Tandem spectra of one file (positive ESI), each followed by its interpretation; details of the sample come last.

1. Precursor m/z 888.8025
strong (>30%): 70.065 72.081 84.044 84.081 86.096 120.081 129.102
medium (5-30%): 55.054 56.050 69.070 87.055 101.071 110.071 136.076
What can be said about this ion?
By mass alone: 110.071 C5H8N3+, 101.071 C4H9N2O+, 87.055 C3H7N2O+, 86.096 C5H12N+, 84.081 C5H10N+, 84.044 C4H6NO+, 72.081 C4H10N+, 70.065 C4H8N+, 69.070 C5H9+, 56.050 C3H6N+, 55.054 C4H7+. Commonly read as 110.071 (histidine immonium), 86.096 (leucine or isoleucine immonium), 84.081 (lysine or pipecolate immonium), though other structures fit. Eluted at 4.9 min.

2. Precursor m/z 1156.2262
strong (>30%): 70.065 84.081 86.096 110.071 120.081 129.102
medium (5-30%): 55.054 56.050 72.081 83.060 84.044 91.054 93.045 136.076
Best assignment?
By mass alone: 110.071 C5H8N3+, 93.045 C5H5N2+, 91.054 C7H7+, 86.096 C5H12N+, 84.081 C5H10N+, 84.044 C4H6NO+, 83.060 C4H7N2+, 72.081 C4H10N+, 70.065 C4H8N+, 56.050 C3H6N+, 55.054 C4H7+. Commonly read as 110.071 (histidine immonium), 86.096 (leucine or isoleucine immonium), 84.081 (lysine or pipecolate immonium), though other structures fit. Eluted at 4.9 min.

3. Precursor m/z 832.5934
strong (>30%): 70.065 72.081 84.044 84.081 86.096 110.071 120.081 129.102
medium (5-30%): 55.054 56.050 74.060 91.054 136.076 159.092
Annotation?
By mass alone: 159.092 C10H11N2+, 110.071 C5H8N3+, 91.054 C7H7+, 86.096 C5H12N+, 84.081 C5H10N+, 84.044 C4H6NO+, 74.060 C3H8NO+, 72.081 C4H10N+, 70.065 C4H8N+, 56.050 C3H6N+, 55.054 C4H7+. Commonly read as 110.071 (histidine immonium), 86.096 (leucine or isoleucine immonium), 84.081 (lysine or pipecolate immonium), though other structures fit. Eluted at 4.9 min.

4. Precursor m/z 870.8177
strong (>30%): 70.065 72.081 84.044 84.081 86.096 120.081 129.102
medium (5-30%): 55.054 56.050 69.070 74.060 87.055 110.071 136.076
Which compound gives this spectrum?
By mass alone: 110.071 C5H8N3+, 87.055 C3H7N2O+, 86.096 C5H12N+, 84.081 C5H10N+, 84.044 C4H6NO+, 74.060 C3H8NO+, 72.081 C4H10N+, 70.065 C4H8N+, 69.070 C5H9+, 56.050 C3H6N+, 55.054 C4H7+. Commonly read as 110.071 (histidine immonium), 86.096 (leucine or isoleucine immonium), 84.081 (lysine or pipecolate immonium), though other structures fit. Eluted at 4.9 min.

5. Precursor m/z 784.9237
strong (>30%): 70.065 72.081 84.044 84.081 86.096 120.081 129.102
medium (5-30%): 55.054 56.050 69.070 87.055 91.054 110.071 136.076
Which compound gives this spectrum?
By mass alone: 110.071 C5H8N3+, 91.054 C7H7+, 87.055 C3H7N2O+, 86.096 C5H12N+, 84.081 C5H10N+, 84.044 C4H6NO+, 72.081 C4H10N+, 70.065 C4H8N+, 69.070 C5H9+, 56.050 C3H6N+, 55.054 C4H7+. Commonly read as 110.071 (histidine immonium), 84.081 (lysine or pipecolate immonium), 84.044 (glutamate or glutamine fragment), though other structures fit. Eluted at 4.9 min.

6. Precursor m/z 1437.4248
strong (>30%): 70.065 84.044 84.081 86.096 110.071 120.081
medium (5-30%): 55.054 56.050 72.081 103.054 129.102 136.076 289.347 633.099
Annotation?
By mass alone: 110.071 C5H8N3+, 103.054 C8H7+, 86.096 C5H12N+, 84.081 C5H10N+, 84.044 C4H6NO+, 72.081 C4H10N+, 70.065 C4H8N+, 56.050 C3H6N+, 55.054 C4H7+. Commonly read as 110.071 (histidine immonium), 86.096 (leucine or isoleucine immonium), 84.081 (lysine or pipecolate immonium), though other structures fit. Eluted at 4.9 min.

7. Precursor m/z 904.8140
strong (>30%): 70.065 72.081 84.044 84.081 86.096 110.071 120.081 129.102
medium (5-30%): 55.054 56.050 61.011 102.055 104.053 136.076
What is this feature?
By mass alone: 110.071 C5H8N3+, 102.055 C4H8NO2+, 86.096 C5H12N+, 84.081 C5H10N+, 84.044 C4H6NO+, 72.081 C4H10N+, 70.065 C4H8N+, 56.050 C3H6N+, 55.054 C4H7+. Commonly read as 110.071 (histidine immonium), 86.096 (leucine or isoleucine immonium), 84.081 (lysine or pipecolate immonium), though other structures fit. Eluted at 4.9 min.

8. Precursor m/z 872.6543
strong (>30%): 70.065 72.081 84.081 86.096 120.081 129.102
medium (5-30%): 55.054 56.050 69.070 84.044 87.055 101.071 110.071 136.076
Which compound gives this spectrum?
By mass alone: 110.071 C5H8N3+, 101.071 C4H9N2O+, 87.055 C3H7N2O+, 86.096 C5H12N+, 84.081 C5H10N+, 84.044 C4H6NO+, 72.081 C4H10N+, 70.065 C4H8N+, 69.070 C5H9+, 56.050 C3H6N+, 55.054 C4H7+. Commonly read as 110.071 (histidine immonium), 86.096 (leucine or isoleucine immonium), 84.081 (lysine or pipecolate immonium), though other structures fit. Eluted at 4.9 min.

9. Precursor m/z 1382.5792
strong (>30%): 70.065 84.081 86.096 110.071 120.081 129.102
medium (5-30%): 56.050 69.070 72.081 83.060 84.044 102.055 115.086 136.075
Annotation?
By mass alone: 115.086 C5H11N2O+, 110.071 C5H8N3+, 102.055 C4H8NO2+, 86.096 C5H12N+, 84.081 C5H10N+, 84.044 C4H6NO+, 83.060 C4H7N2+, 72.081 C4H10N+, 70.065 C4H8N+, 69.070 C5H9+, 56.050 C3H6N+. Commonly read as 110.071 (histidine immonium), 86.096 (leucine or isoleucine immonium), 84.081 (lysine or pipecolate immonium), though other structures fit. Eluted at 4.9 min.

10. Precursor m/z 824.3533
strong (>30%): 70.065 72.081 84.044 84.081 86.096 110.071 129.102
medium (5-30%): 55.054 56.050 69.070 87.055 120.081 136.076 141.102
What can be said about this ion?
By mass alone: 141.102 C7H13N2O+, 110.071 C5H8N3+, 87.055 C3H7N2O+, 86.096 C5H12N+, 84.081 C5H10N+, 84.044 C4H6NO+, 72.081 C4H10N+, 70.065 C4H8N+, 69.070 C5H9+, 56.050 C3H6N+, 55.054 C4H7+. Commonly read as 110.071 (histidine immonium), 86.096 (leucine or isoleucine immonium), 84.081 (lysine or pipecolate immonium), though other structures fit. Eluted at 4.9 min.

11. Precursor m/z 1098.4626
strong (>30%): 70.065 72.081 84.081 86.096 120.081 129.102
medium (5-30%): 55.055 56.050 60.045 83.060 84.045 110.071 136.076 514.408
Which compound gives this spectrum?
By mass alone: 110.071 C5H8N3+, 86.096 C5H12N+, 84.081 C5H10N+, 84.045 C4H6NO+, 83.060 C4H7N2+, 72.081 C4H10N+, 70.065 C4H8N+, 60.045 C2H6NO+, 56.050 C3H6N+, 55.055 C4H7+. Commonly read as 110.071 (histidine immonium), 86.096 (leucine or isoleucine immonium), 84.081 (lysine or pipecolate immonium), though other structures fit. Eluted at 4.9 min.

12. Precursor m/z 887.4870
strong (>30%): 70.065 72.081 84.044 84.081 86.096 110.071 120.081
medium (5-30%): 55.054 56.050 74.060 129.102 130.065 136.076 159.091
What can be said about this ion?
By mass alone: 159.091 C10H11N2+, 130.065 C9H8N+, 110.071 C5H8N3+, 86.096 C5H12N+, 84.081 C5H10N+, 84.044 C4H6NO+, 74.060 C3H8NO+, 72.081 C4H10N+, 70.065 C4H8N+, 56.050 C3H6N+, 55.054 C4H7+. Commonly read as 110.071 (histidine immonium), 86.096 (leucine or isoleucine immonium), 84.081 (lysine or pipecolate immonium), though other structures fit. Eluted at 4.9 min.

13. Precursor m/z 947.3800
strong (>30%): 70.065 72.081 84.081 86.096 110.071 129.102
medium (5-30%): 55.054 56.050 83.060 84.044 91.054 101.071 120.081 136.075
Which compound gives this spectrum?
By mass alone: 110.071 C5H8N3+, 101.071 C4H9N2O+, 91.054 C7H7+, 86.096 C5H12N+, 84.081 C5H10N+, 84.044 C4H6NO+, 83.060 C4H7N2+, 72.081 C4H10N+, 70.065 C4H8N+, 56.050 C3H6N+, 55.054 C4H7+. Commonly read as 110.071 (histidine immonium), 86.096 (leucine or isoleucine immonium), 84.081 (lysine or pipecolate immonium), though other structures fit. Eluted at 4.9 min.

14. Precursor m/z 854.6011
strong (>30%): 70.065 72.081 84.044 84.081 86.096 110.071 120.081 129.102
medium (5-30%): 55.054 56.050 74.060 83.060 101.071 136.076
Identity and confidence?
By mass alone: 110.071 C5H8N3+, 101.071 C4H9N2O+, 86.096 C5H12N+, 84.081 C5H10N+, 84.044 C4H6NO+, 83.060 C4H7N2+, 74.060 C3H8NO+, 72.081 C4H10N+, 70.065 C4H8N+, 56.050 C3H6N+, 55.054 C4H7+. Commonly read as 110.071 (histidine immonium), 86.096 (leucine or isoleucine immonium), 84.081 (lysine or pipecolate immonium), though other structures fit. Eluted at 4.9 min.

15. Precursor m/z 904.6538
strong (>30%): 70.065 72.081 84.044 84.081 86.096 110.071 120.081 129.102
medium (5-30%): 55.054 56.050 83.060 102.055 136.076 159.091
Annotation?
By mass alone: 159.091 C10H11N2+, 110.071 C5H8N3+, 102.055 C4H8NO2+, 86.096 C5H12N+, 84.081 C5H10N+, 84.044 C4H6NO+, 83.060 C4H7N2+, 72.081 C4H10N+, 70.065 C4H8N+, 56.050 C3H6N+, 55.054 C4H7+. Commonly read as 110.071 (histidine immonium), 86.096 (leucine or isoleucine immonium), 84.081 (lysine or pipecolate immonium), though other structures fit. Eluted at 4.9 min.

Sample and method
Sample origin: Mus musculus
MS platform: Q Exactive
Sample: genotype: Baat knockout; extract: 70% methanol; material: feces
Study: BAAT knockout mouse metabolome
Keywords: Mouse, bile acid, BAAT
